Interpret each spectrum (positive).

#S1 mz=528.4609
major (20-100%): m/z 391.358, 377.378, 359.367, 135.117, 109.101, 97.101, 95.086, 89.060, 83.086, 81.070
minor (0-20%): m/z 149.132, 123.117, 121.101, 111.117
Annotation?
Tentative formulas, best first: C31H62NO5+, score 0.73. The first would be C31H58O5 as [M+NH4]+. Assuming C31H62NO5+: fragment formulas: 377.378 C26H49O+, 149.132 C11H17+, 135.117 C10H15+, 123.117 C9H15+, 111.117 C8H15+, 109.101 C8H13+, 97.101 C7H13+, 95.086 C7H11+, 83.086 C6H11+, 81.070 C6H9+. It comes off at 10.6 min.

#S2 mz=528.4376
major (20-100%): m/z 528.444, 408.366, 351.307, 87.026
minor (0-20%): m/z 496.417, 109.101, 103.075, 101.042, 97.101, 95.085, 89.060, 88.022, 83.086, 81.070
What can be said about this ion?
Small ions: 109.101 C8H13+, 103.075 C5H11O2+, 97.101 C7H13+, 95.085 C7H11+, 89.060 C4H9O2+, 83.086 C6H11+, 81.070 C6H9+. It comes off at 11.3 min.

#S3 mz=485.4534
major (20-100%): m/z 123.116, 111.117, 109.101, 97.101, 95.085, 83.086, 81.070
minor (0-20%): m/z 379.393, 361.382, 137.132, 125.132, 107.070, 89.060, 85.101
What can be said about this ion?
Small ions: 137.132 C10H17+, 125.132 C9H17+, 123.116 C9H15+, 111.117 C8H15+, 109.101 C8H13+, 107.070 C4H11O3+, 97.101 C7H13+, 95.085 C7H11+, 89.060 C4H9O2+, 85.101 C6H13+, 83.086 C6H11+, 81.070 C6H9+. Often a marker: 89.060 (polyethylene glycol unit); isomers are possible. It comes off at 10.5 min.

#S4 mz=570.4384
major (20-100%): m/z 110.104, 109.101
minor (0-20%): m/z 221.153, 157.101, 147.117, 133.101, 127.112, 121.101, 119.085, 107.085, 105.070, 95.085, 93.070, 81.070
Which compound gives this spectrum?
The ion is C40H57O2+. Class: Prenol lipids. The selected precursor is its M+1 isotope peak. Confidence 0.95. It comes off at 10.6 min.

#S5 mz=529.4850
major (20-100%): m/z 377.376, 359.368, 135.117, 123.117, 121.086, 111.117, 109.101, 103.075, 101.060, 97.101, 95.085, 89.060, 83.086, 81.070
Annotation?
Small ions: 135.117 C10H15+, 123.117 C9H15+, 111.117 C8H15+, 109.101 C8H13+, 103.075 C5H11O2+, 101.060 C5H9O2+, 97.101 C7H13+, 95.085 C7H11+, 89.060 C4H9O2+, 83.086 C6H11+, 81.070 C6H9+. Often a marker: 89.060 (polyethylene glycol unit); isomers are possible. It comes off at 10.8 min.

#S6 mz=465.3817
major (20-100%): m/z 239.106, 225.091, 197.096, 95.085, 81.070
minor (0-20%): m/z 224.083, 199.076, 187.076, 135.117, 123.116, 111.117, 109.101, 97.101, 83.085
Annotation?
Small ions: 135.117 C10H15+, 123.116 C9H15+, 111.117 C8H15+, 109.101 C8H13+, 97.101 C7H13+, 95.085 C7H11+, 83.085 C6H11+, 81.070 C6H9+. It comes off at 10.3 min.

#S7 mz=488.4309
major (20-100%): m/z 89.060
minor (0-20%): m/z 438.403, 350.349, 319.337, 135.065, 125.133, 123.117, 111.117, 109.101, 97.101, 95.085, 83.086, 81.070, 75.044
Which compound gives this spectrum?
Best ion formula, uncertain: C28H58NO5+. Confidence 0.73. It comes off at 10.0 min.
Annotated peaks: 135.065 = C5H11O4+; 125.133 = C9H17+; 123.117 = C9H15+; 111.117 = C8H15+; 109.101 = C8H13+; 97.101 = C7H13+; 95.085 = C7H11+; 83.086 = C6H11+; 81.070 = C6H9+; 75.044 = C3H7O2+

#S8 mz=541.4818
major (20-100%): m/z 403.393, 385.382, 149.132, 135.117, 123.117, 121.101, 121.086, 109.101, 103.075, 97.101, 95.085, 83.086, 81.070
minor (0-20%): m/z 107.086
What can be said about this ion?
Best ion formula, uncertain: C33H65O5+. This ion alone may not settle the call. Confidence 0.86. It comes off at 10.2 min.
Annotated peaks: 149.132 = C11H17+; 135.117 = C10H15+; 123.117 = C9H15+; 109.101 = C8H13+; 107.086 = C8H11+; 103.075 = C5H11O2+; 97.101 = C7H13+; 95.085 = C7H11+; 83.086 = C6H11+; 81.070 = C6H9+

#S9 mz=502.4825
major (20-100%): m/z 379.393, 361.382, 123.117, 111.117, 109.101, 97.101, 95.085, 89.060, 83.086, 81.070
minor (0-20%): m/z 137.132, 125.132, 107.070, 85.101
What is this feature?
Best ion formula, uncertain: C30H64NO4+. Confidence 0.81. It comes off at 10.4 min.
Annotated peaks: 137.132 = C10H17+; 125.132 = C9H17+; 123.117 = C9H15+; 111.117 = C8H15+; 109.101 = C8H13+; 107.070 = C4H11O3+; 97.101 = C7H13+; 95.085 = C7H11+; 85.101 = C6H13+; 83.086 = C6H11+; 81.070 = C6H9+

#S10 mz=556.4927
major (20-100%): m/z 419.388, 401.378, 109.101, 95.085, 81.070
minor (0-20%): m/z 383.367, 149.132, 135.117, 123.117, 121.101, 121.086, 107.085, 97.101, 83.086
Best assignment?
Small ions: 149.132 C11H17+, 135.117 C10H15+, 123.117 C9H15+, 109.101 C8H13+, 107.085 C8H11+, 97.101 C7H13+, 95.085 C7H11+, 83.086 C6H11+, 81.070 C6H9+. Tentative formulas, best first: C33H66NO5+, score 0.32. It comes off at 10.2 min.

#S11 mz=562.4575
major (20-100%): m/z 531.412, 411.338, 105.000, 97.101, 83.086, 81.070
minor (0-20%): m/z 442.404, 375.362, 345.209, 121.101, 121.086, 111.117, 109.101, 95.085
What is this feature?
Small ions: 111.117 C8H15+, 109.101 C8H13+, 97.101 C7H13+, 95.085 C7H11+, 83.086 C6H11+, 81.070 C6H9+. It comes off at 10.4 min.

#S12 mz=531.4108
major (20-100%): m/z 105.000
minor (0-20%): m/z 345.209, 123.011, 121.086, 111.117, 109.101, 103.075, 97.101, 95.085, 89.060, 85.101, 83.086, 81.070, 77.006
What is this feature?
[M+H]+ of C30H58O5S; probably CCCCCCCCCCCCOC(=O)CCSCCC(=O)OCCCCCCC(O)CCCCC or a near isomer. Class: Carboxylic acids and derivatives. Confidence 0.87. It comes off at 10.5 min.
Ranked candidates for C30H58O5S [M+H]+: Didodecyl 3,3'-sulphinylbispropionate, CCCCCCCCCCCCOC(=O)CC[S+]([O-])CCC(=O)OCCCCCCCCCCCC, p=0.23; CCCCCCCCCCCCOC(=O)CCSCCC(=O)OCCCCCCCCCCCCO (in silico), p=0.08; CCCCCCCCCCCCOC(=O)CCSCC(O)C(=O)OCCCCCCCCCCCC, p=0.04; CCCCCCCCCCCCOC(=O)CCSCCC(=O)OCCCCCCC(O)CCCCC, p=0.04; something else, p=0.61
Annotated peaks: 345.209 = C18H33O4S+; 123.011 = C3H7O3S+; 111.117 = C8H15+; 109.101 = C8H13+; 105.000 = C3H5O2S+; 103.075 = C5H11O2+; 97.101 = C7H13+; 95.085 = C7H11+; 85.101 = C6H13+; 83.086 = C6H11+; 81.070 = C6H9+; 77.006 = C2H5OS+

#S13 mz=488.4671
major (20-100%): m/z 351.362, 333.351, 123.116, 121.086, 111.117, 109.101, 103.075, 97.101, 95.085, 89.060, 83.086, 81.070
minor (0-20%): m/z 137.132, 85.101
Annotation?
Best ion formula, uncertain: C29H62NO4+. Confidence 0.83. It comes off at 10.6 min.
Annotated peaks: 137.132 = C10H17+; 123.116 = C9H15+; 111.117 = C8H15+; 109.101 = C8H13+; 103.075 = C5H11O2+; 97.101 = C7H13+; 95.085 = C7H11+; 85.101 = C6H13+; 83.086 = C6H11+; 81.070 = C6H9+

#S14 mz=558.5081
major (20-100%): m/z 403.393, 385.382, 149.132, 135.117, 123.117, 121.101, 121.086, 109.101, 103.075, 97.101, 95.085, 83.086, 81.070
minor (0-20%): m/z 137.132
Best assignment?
Likely formula C33H64O5 ([M+NH4]+, ion C33H68NO5+). Confidence 0.82. It comes off at 10.2 min.
Annotated peaks: 149.132 = C11H17+; 137.132 = C10H17+; 135.117 = C10H15+; 123.117 = C9H15+; 109.101 = C8H13+; 103.075 = C5H11O2+; 97.101 = C7H13+; 95.085 = C7H11+; 83.086 = C6H11+; 81.070 = C6H9+

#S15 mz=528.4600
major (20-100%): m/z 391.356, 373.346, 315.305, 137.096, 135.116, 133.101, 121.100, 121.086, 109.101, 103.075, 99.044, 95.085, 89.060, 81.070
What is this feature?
Small ions: 137.096 C9H13O+, 135.116 C10H15+, 133.101 C10H13+, 109.101 C8H13+, 103.075 C5H11O2+, 99.044 C5H7O2+, 95.085 C7H11+, 89.060 C4H9O2+, 81.070 C6H9+. Often a marker: 89.060 (polyethylene glycol unit); isomers are possible. It comes off at 10.0 min.

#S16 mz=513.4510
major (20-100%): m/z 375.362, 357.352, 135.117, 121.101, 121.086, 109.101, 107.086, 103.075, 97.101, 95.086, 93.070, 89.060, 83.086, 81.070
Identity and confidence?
Likely formula C31H60O5 ([M+H]+, ion C31H61O5+). Confidence 0.80. It comes off at 10.5 min.
Annotated peaks: 135.117 = C10H15+; 109.101 = C8H13+; 107.086 = C8H11+; 103.075 = C5H11O2+; 97.101 = C7H13+; 95.086 = C7H11+; 93.070 = C7H9+; 83.086 = C6H11+; 81.070 = C6H9+

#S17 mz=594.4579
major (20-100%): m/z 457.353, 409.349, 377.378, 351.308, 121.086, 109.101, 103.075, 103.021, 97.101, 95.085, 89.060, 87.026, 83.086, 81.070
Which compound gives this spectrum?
Small ions: 109.101 C8H13+, 103.075 C5H11O2+, 97.101 C7H13+, 95.085 C7H11+, 89.060 C4H9O2+, 83.086 C6H11+, 81.070 C6H9+. Often a marker: 89.060 (polyethylene glycol unit); isomers are possible. It comes off at 11.4 min.

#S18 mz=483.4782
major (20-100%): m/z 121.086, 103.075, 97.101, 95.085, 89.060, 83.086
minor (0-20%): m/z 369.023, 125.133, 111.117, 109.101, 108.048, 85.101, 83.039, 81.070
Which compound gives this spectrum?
Best ion formula, uncertain: C31H63O3+. This ion alone may not settle the call. Confidence 0.56. It comes off at 11.5 min.
Annotated peaks: 125.133 = C9H17+; 111.117 = C8H15+; 109.101 = C8H13+; 103.075 = C5H11O2+; 97.101 = C7H13+; 95.085 = C7H11+; 85.101 = C6H13+; 83.086 = C6H11+; 81.070 = C6H9+

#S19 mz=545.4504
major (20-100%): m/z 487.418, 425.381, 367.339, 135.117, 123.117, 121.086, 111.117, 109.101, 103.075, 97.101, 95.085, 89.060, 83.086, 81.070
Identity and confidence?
Small ions: 135.117 C10H15+, 123.117 C9H15+, 111.117 C8H15+, 109.101 C8H13+, 103.075 C5H11O2+, 97.101 C7H13+, 95.085 C7H11+, 89.060 C4H9O2+, 83.086 C6H11+, 81.070 C6H9+. Often a marker: 89.060 (polyethylene glycol unit); isomers are possible. It comes off at 11.1 min.

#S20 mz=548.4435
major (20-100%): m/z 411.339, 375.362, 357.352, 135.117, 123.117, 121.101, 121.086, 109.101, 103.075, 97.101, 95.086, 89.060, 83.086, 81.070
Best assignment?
Tentative formulas, best first: C30H63NO5P+, score 0.65. Assuming C30H63NO5P+: assigned ions: 135.117 C10H15+, 123.117 C9H15+, 109.101 C8H13+, 103.075 C5H11O2+, 97.101 C7H13+, 95.086 C7H11+, 83.086 C6H11+, 81.070 C6H9+. It comes off at 10.5 min.

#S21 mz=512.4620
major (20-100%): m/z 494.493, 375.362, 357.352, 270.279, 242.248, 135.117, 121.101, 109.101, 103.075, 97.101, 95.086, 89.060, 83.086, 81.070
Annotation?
Small ions: 135.117 C10H15+, 109.101 C8H13+, 103.075 C5H11O2+, 97.101 C7H13+, 95.086 C7H11+, 89.060 C4H9O2+, 83.086 C6H11+, 81.070 C6H9+. Often a marker: 89.060 (polyethylene glycol unit); isomers are possible. It comes off at 10.7 min.

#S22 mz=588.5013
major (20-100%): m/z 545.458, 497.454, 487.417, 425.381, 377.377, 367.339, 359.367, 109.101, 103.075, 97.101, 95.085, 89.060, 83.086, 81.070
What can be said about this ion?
Best ion formula, uncertain: C34H70NO4S+. Confidence 0.59. It comes off at 11.1 min.
Annotated peaks: 545.458 = C32H65O4S+ loss of C2H5N; 487.417 = C29H59O3S+; 425.381 = C27H53OS+; 377.377 = C26H49O+; 367.339 = C24H47S+; 109.101 = C8H13+; 103.075 = C5H11O2+; 97.101 = C7H13+; 95.085 = C7H11+; 83.086 = C6H11+; 81.070 = C6H9+

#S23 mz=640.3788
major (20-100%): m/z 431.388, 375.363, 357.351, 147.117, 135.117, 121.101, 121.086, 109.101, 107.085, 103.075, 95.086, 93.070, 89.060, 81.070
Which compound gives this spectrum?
Small ions: 147.117 C11H15+, 135.117 C10H15+, 109.101 C8H13+, 107.085 C8H11+, 103.075 C5H11O2+, 95.086 C7H11+, 93.070 C7H9+, 89.060 C4H9O2+, 81.070 C6H9+. Often a marker: 89.060 (polyethylene glycol unit); isomers are possible. Tentative formulas, best first: C32H54N3O10+, score 0.17. It comes off at 11.2 min.

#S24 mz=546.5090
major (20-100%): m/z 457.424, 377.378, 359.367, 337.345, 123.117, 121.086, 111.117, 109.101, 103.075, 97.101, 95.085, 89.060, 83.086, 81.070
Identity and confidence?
Tentative formulas, best first: C32H68NO5+, score 0.68. The first would be C32H64O5 as [M+NH4]+. Assuming C32H68NO5+: fragments: 457.424 C28H57O4+, 123.117 C9H15+, 111.117 C8H15+, 109.101 C8H13+, 103.075 C5H11O2+, 97.101 C7H13+, 95.085 C7H11+, 83.086 C6H11+, 81.070 C6H9+. It comes off at 10.0 min.

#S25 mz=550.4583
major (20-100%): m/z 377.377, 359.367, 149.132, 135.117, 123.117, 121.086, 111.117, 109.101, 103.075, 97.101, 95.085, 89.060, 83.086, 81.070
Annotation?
Tentative formulas, best first: C32H60N3O4+, score 0.89. Assuming C32H60N3O4+: fragment formulas: 377.377 C26H49O+, 359.367 C26H47+, 149.132 C11H17+, 135.117 C10H15+, 123.117 C9H15+, 111.117 C8H15+, 109.101 C8H13+, 103.075 C5H11O2+, 97.101 C7H13+, 95.085 C7H11+, 83.086 C6H11+, 81.070 C6H9+. It comes off at 10.6 min.

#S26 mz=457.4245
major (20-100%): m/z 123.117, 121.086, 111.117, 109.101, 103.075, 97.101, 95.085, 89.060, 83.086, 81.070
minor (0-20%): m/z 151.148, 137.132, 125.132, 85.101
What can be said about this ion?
Best ion formula, uncertain: C28H57O4+. Confidence 0.60. It comes off at 10.5 min.
Annotated peaks: 151.148 = C11H19+; 137.132 = C10H17+; 125.132 = C9H17+; 123.117 = C9H15+; 111.117 = C8H15+; 109.101 = C8H13+; 103.075 = C5H11O2+; 97.101 = C7H13+; 95.085 = C7H11+; 85.101 = C6H13+; 83.086 = C6H11+; 81.070 = C6H9+

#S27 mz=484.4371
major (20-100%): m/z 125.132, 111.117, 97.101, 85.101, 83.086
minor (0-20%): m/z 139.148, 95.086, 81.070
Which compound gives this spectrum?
Best ion formula, uncertain: C29H58NO4+. Confidence 0.50. It comes off at 10.7 min.
Annotated peaks: 139.148 = C10H19+; 125.132 = C9H17+; 111.117 = C8H15+; 97.101 = C7H13+; 95.086 = C7H11+; 85.101 = C6H13+; 83.086 = C6H11+; 81.070 = C6H9+

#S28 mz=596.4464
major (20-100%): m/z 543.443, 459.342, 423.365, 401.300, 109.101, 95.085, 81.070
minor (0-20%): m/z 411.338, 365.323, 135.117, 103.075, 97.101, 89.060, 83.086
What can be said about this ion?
Small ions: 135.117 C10H15+, 109.101 C8H13+, 103.075 C5H11O2+, 97.101 C7H13+, 95.085 C7H11+, 89.060 C4H9O2+, 83.086 C6H11+, 81.070 C6H9+. Often a marker: 89.060 (polyethylene glycol unit); isomers are possible. It comes off at 10.6 min.

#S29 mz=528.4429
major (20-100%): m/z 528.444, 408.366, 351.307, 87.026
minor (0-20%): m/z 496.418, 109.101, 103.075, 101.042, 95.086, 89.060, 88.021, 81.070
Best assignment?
Precursor loses CH4O to 496.418. Small ions: 95.086 C7H11+, 81.070 C6H9+. Tentative formulas, best first: C31H62NO3S+, score 0.23. It comes off at 11.4 min.

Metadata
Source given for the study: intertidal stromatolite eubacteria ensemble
Acquired on: Q Exactive
Preparation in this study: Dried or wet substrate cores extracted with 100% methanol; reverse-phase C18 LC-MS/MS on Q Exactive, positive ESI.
Sample metadata: method: C18 reverse phase, positive ESI, Q Exactive; setting: Lower of pool; extract: methanol (100%); time: day 2; core depth: bottom; material: stromatolite substrate core
Dataset: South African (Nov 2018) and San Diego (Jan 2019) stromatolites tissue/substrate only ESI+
